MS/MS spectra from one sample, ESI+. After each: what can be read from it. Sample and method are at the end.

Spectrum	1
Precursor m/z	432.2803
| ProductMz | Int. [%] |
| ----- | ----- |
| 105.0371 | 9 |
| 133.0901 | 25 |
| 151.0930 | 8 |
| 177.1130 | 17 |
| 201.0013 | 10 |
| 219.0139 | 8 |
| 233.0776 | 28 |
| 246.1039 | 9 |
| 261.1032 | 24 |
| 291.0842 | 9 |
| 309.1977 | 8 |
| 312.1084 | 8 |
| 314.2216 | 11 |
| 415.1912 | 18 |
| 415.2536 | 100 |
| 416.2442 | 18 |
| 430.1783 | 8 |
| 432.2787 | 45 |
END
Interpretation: Tentative composition C18H42NO10+. This ion alone may not settle the call. Elutes at 2.6 min.
Peak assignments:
177.1130 C8H17O4+
415.2536 C18H39O10+ (NH3 lost)
432.2787 C18H42NO10+ precursor

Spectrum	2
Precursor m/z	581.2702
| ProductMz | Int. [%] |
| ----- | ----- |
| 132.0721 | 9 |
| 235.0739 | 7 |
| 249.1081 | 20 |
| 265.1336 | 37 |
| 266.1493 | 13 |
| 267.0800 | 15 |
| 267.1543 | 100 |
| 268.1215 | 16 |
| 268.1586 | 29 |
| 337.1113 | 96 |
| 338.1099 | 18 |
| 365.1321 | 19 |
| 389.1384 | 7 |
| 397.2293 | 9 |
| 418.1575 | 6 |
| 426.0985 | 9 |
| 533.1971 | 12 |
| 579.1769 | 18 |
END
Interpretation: Tentative composition C31H42NaO9+. This scan alone may not settle the call. Elutes at 2.7 min.
Peak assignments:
249.1081 C12H18NaO4+
267.1543 C13H24NaO4+
365.1321 C20H22NaO5+
389.1384 C22H22NaO5+

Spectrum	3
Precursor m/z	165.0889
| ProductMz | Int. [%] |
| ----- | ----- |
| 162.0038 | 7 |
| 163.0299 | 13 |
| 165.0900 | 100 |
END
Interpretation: Tentative composition C10H13O2+. This scan alone may not settle the call. Elutes at 2.5 min.

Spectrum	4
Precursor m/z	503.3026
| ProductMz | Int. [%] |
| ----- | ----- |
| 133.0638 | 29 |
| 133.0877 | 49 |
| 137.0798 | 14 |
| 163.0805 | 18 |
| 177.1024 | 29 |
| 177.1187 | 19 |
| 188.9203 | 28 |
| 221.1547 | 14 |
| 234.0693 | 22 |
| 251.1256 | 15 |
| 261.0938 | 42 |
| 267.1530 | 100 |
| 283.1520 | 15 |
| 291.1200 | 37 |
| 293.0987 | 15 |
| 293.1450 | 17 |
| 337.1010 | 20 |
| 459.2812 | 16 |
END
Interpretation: Composition C22H47O12+; not identified further. This scan alone may not settle the call. Some main peaks are unassigned, so the spectrum may be mixed. Elutes at 2.8 min.

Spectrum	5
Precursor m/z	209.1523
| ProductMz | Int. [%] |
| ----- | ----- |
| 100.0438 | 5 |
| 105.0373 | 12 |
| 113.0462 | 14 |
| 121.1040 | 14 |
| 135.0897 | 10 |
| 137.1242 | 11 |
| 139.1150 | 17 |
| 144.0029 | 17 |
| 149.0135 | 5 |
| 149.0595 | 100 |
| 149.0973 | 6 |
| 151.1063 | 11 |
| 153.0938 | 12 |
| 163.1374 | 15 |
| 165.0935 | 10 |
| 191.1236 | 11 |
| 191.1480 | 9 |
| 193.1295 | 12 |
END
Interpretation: Tentative composition C13H21O2+. This scan alone may not settle the call. Some main peaks are unassigned, so the spectrum may be mixed. Elutes at 2.7 min.

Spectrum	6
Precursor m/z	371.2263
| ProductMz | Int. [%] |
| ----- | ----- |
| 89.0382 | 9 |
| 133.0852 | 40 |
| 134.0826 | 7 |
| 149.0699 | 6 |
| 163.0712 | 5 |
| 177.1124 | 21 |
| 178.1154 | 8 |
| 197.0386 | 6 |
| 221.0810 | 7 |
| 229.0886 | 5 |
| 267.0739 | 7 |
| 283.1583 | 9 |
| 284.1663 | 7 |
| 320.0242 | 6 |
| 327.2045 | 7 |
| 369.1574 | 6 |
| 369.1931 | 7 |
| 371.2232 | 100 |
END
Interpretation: Composition C16H35O9+; not identified further. This scan alone may not settle the call. Elutes at 2.4 min.

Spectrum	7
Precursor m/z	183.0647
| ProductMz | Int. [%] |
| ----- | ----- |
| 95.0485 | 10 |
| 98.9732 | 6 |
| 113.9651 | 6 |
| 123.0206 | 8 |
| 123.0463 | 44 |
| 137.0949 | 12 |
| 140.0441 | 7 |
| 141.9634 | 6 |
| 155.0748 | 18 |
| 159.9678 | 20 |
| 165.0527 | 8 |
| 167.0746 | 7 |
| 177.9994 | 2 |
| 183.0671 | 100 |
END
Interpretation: Composition C9H11O4+; not identified further. This scan alone may not settle the call. Elutes at 2.7 min.

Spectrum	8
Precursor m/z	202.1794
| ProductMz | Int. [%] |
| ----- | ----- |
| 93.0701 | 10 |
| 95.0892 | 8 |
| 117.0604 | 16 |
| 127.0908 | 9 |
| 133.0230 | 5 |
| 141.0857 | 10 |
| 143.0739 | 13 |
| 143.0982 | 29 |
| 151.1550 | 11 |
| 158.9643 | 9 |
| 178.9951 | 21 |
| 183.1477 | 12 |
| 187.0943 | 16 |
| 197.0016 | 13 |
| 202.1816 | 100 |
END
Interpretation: Tentative composition C11H24NO2+. Elutes at 2.8 min.

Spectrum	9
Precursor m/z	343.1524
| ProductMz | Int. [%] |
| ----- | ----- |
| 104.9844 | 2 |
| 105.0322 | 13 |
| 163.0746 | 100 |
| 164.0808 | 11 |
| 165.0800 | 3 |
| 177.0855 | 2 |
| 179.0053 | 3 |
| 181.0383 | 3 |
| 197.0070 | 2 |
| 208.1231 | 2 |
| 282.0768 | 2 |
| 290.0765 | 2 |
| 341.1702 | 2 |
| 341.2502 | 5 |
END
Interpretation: [M+H]+ of C20H22O5; best candidate, uncertain: Di(propylene glycol) dibenzoate, CC(COCC(C)OC(=O)c1ccccc1)OC(=O)c1ccccc1. This scan alone may not settle the call. Elutes at 2.6 min.
Peak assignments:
105.0322 C7H5O+
163.0746 C10H11O2+
Possible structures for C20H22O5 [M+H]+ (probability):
Di(propylene glycol) dibenzoate, CC(COCC(C)OC(=O)c1ccccc1)OC(=O)c1ccccc1 (0.56)
2-(2-benzoyloxypropoxy)propyl benzoate, CC(COC(=O)c1ccccc1)OCC(C)OC(=O)c1ccccc1 (0.07)
3-(3-benzoyloxypropoxy)propyl benzoate, O=C(OCCCOCCCOC(=O)c1ccccc1)c1ccccc1 (0.04)
other (0.33)

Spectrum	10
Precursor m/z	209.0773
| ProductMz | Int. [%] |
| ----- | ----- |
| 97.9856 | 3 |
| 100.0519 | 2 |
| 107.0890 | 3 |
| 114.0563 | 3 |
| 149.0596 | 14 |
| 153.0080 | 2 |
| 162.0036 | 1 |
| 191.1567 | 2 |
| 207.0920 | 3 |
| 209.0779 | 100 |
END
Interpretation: Tentative composition C9H14NaO4+. This scan alone may not settle the call. Elutes at 2.4 min.
Peak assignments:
149.0596 C9H9O2+ (H5NaO2 lost)
209.0779 C9H14NaO4+ precursor

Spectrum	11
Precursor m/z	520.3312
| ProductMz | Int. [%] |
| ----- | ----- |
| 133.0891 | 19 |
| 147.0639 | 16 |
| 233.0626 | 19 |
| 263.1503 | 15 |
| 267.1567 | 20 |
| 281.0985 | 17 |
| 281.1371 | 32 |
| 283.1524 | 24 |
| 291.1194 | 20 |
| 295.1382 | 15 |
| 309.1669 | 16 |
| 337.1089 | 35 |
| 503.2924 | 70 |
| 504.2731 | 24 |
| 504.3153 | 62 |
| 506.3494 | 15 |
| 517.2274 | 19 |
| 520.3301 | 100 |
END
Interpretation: Tentative composition C22H50NO12+. This scan alone may not settle the call. Elutes at 2.8 min.

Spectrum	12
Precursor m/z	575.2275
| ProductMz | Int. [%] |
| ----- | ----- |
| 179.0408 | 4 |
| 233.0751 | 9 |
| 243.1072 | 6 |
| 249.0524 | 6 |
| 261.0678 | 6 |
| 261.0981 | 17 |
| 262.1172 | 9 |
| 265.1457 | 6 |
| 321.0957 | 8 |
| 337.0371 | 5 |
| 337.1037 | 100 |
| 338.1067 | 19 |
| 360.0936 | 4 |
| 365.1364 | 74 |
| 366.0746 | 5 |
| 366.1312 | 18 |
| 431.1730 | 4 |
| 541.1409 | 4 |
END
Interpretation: Tentative composition C31H36NaO9+. This scan alone may not settle the call. Elutes at 2.8 min.
Peak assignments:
243.1072 C8H19O8+
261.0981 C11H17O7+
265.1457 C15H21O4+
431.1730 C23H27O8+

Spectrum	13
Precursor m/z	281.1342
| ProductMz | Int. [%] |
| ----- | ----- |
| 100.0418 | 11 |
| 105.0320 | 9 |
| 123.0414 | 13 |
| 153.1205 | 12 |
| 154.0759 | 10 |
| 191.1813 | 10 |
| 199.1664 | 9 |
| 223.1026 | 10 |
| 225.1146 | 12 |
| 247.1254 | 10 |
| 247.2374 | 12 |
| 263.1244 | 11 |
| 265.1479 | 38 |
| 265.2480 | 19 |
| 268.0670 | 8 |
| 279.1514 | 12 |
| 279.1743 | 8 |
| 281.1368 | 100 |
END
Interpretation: Precursor loses H2O to 263.1244. Elutes at 2.8 min.

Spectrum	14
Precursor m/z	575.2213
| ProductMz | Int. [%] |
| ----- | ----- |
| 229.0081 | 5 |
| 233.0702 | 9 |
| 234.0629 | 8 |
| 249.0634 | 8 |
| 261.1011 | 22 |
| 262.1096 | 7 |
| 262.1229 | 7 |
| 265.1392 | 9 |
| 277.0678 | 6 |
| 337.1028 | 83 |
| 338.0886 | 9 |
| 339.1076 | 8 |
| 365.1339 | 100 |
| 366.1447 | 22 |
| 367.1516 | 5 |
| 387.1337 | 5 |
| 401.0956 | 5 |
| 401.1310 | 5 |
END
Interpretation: C31H36NaO9+; most likely C31H36O9 as [M+Na]+. No structure assigned. This scan alone may not settle the call. Elutes at 2.7 min.
Peak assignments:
249.0634 C9H13O8+
265.1392 C13H22NaO4+
337.1028 C18H18NaO5+
365.1339 C20H22NaO5+
401.0956 C22H18NaO6+

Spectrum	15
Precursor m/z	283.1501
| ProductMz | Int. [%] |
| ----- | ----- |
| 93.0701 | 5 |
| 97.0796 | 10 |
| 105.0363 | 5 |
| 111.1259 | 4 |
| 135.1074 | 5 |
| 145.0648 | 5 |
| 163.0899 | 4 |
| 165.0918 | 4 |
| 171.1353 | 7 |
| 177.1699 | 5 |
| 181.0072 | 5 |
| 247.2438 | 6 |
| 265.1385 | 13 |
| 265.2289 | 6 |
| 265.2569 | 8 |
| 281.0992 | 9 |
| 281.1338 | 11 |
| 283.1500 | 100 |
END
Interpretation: Precursor loses H2O to 265.1385. Elutes at 2.5 min.

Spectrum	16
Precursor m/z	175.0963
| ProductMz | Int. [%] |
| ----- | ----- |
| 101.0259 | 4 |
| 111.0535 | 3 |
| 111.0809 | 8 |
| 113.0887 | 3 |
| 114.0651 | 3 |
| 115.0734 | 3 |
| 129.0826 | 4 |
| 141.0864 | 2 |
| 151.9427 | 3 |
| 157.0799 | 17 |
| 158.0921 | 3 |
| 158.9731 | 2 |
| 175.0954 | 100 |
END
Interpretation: C8H15O4+; most likely C8H14O4 as [M+H]+. No structure assigned. Elutes at 2.6 min.

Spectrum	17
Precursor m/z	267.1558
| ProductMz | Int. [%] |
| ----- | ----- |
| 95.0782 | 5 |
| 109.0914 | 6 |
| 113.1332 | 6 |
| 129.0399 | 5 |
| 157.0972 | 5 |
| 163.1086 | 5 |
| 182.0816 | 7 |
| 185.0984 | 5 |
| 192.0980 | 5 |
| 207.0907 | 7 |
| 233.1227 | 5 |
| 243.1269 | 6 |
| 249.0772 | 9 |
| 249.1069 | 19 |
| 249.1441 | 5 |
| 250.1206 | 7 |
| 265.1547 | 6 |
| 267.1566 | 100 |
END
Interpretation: Tentative composition C15H23O4+. This scan alone may not settle the call. Elutes at 2.7 min.

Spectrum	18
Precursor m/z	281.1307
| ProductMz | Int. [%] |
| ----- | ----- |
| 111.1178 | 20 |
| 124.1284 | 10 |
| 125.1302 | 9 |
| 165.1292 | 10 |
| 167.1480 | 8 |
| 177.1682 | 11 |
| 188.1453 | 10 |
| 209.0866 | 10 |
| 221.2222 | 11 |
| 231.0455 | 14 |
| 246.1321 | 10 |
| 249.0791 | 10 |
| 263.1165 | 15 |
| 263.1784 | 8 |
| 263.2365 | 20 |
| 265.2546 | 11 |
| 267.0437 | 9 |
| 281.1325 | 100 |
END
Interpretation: Fragments with one fitting formula: 165.1292 C11H17O+, 111.1178 C8H15+. Elutes at 2.6 min.

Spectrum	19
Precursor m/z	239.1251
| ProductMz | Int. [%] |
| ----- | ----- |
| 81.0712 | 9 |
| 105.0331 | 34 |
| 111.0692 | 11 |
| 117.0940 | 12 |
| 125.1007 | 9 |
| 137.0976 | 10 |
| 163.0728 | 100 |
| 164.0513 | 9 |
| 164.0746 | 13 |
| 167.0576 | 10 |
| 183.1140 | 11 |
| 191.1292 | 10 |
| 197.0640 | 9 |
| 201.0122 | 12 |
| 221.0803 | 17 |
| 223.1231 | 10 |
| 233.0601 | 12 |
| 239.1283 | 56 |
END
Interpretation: Composition C13H19O4+; not identified further. This scan alone may not settle the call. Some main peaks are unassigned, so the spectrum may be mixed. Elutes at 2.8 min.

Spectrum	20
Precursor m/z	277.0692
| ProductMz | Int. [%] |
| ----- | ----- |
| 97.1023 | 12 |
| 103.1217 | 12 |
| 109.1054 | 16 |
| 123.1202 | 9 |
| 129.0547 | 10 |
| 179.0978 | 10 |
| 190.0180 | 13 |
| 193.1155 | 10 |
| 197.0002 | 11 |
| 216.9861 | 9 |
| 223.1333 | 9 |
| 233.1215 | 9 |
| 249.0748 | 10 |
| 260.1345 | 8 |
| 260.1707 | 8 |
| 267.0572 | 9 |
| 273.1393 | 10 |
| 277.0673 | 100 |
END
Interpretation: Precursor loses CO to 249.0748. Elutes at 2.7 min.

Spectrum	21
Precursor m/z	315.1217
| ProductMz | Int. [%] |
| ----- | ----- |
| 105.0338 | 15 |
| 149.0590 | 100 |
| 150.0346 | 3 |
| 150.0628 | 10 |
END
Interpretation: [M+H]+ of C18H18O5; best candidate, uncertain: Diethylene glycol dibenzoate, O=C(OCCOCCOC(=O)c1ccccc1)c1ccccc1. This scan alone may not settle the call. Elutes at 2.5 min.
Peak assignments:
105.0338 C7H5O+
149.0590 C9H9O2+
Possible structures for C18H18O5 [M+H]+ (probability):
Diethylene glycol dibenzoate, O=C(OCCOCCOC(=O)c1ccccc1)c1ccccc1 (0.61)
other (0.39)

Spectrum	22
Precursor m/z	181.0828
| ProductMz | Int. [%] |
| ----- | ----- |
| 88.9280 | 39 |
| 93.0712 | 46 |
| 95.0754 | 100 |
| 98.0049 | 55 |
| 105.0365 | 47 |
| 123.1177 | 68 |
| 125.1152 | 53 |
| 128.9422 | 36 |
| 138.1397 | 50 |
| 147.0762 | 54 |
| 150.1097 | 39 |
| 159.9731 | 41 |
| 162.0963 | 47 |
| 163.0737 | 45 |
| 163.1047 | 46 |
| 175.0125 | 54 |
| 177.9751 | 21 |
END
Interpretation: Precursor loses H2O to 163.0737. Fragments with one fitting formula: 93.0712 C7H9+. Elutes at 2.5 min.

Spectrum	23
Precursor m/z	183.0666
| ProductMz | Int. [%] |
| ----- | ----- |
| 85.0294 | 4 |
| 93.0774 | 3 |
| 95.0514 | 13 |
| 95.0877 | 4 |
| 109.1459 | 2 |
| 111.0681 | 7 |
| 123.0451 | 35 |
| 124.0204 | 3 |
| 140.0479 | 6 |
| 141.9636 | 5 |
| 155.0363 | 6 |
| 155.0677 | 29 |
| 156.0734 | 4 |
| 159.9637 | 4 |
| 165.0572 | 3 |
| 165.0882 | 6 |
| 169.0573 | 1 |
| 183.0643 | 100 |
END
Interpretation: Tentative composition C9H11O4+. This scan alone may not settle the call. Elutes at 2.6 min.

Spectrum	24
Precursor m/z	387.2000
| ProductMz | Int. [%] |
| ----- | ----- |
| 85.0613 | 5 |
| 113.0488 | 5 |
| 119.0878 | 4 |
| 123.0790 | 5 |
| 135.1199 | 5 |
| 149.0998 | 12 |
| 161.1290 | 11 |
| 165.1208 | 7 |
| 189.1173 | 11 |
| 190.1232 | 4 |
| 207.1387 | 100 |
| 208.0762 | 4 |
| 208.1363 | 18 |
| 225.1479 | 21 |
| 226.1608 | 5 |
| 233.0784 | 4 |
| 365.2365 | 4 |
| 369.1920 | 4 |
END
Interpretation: Tentative composition C19H31O8+. Elutes at 2.4 min.
Peak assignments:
123.0790 C8H11O+
207.1387 C13H19O2+
225.1479 C13H21O3+
369.1920 C19H29O7+ (H2O lost)

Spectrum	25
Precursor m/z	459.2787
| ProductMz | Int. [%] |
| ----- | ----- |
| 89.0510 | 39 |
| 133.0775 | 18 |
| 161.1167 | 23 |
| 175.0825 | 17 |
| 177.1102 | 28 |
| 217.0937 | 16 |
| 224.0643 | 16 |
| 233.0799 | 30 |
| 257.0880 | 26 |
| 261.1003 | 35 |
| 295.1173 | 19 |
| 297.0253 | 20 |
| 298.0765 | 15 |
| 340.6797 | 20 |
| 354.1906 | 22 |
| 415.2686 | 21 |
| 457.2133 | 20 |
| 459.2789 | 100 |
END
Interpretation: Composition C20H43O11+; not identified further. This scan alone may not settle the call. Some main peaks are unassigned, so the spectrum may be mixed. Elutes at 2.7 min.

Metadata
Source: Homo sapiens
Instrument: maXis
This injection: treatment: decomposition of donor body outdoors; clinical group: deceased; material: skin swab; extract: 80% methanol; method: reverse phase C18, positive ESI, maXis II
Title: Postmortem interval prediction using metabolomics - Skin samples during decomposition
